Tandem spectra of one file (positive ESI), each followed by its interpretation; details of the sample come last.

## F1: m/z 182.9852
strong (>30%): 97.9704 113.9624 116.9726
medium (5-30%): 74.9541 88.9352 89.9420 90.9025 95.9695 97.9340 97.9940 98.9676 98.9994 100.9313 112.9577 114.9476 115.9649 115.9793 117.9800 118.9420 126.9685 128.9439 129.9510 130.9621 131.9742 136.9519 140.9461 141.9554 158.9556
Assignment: Reads as inorganic or metal-containing ion. (p = 0.80). Elutes at 0.0 min.

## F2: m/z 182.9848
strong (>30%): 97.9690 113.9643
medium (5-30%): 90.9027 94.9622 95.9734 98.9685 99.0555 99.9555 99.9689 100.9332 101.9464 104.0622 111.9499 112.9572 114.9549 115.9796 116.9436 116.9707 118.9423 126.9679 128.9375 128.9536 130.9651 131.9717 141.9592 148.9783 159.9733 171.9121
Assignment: Reads as inorganic or metal-containing ion. (p = 0.80). Elutes at 0.6 min.

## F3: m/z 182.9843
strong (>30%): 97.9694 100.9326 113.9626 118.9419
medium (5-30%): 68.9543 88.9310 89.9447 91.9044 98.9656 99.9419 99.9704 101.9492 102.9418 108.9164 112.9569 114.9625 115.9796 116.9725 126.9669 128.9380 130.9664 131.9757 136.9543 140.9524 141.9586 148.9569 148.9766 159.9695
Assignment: Reads as inorganic or metal-containing ion. (p = 0.80). Elutes at 1.1 min.

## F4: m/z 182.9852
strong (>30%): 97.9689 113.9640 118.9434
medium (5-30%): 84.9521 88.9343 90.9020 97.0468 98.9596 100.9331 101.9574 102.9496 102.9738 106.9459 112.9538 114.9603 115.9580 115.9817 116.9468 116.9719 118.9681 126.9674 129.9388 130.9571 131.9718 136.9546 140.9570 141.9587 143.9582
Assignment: Reads as inorganic or metal-containing ion. (p = 0.80). Elutes at 1.7 min.

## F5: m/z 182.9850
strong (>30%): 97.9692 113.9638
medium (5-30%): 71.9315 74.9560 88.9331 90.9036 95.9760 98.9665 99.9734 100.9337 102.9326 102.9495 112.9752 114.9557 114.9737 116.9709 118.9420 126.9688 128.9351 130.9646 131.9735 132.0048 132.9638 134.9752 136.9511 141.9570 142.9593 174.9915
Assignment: Reads as inorganic or metal-containing ion. (p = 0.80). Elutes at 1.8 min.

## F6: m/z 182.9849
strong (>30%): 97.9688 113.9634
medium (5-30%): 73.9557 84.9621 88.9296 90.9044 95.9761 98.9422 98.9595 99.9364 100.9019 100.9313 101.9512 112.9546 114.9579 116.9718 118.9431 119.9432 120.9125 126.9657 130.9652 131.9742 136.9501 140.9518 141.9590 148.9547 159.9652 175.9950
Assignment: Reads as inorganic or metal-containing ion. (p = 0.80). Elutes at 2.2 min.

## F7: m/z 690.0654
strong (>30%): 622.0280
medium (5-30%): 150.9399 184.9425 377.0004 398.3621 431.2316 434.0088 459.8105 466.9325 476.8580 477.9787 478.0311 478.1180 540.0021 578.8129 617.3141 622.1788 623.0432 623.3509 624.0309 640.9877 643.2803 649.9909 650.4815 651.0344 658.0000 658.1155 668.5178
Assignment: Formula candidates: C21H24NO25+, score 0.09. Elutes at 2.4 min.

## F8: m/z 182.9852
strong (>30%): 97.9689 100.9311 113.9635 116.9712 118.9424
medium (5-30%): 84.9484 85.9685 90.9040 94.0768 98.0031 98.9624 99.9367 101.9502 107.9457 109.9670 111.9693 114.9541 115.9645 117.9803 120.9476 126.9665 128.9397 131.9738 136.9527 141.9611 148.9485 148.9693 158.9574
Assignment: Reads as inorganic or metal-containing ion. (p = 0.80). Elutes at 2.8 min.

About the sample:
MS platform: maXis Impact
Study design: Metabolites of potato tubers were profiled by C18 LC-MS/MS in positive mode. Six potato types with white, red or purple flesh were compared after six processing methods (raw, baked, fried, chipped, microwaved, steamed), with three replicates each.
Sample metadata: run type: blank; method: C18 reversed-phase, positive polarity, maXis Impact
Project: Potato Metabolites - C18-LC-MS/MS - Positive Polarity
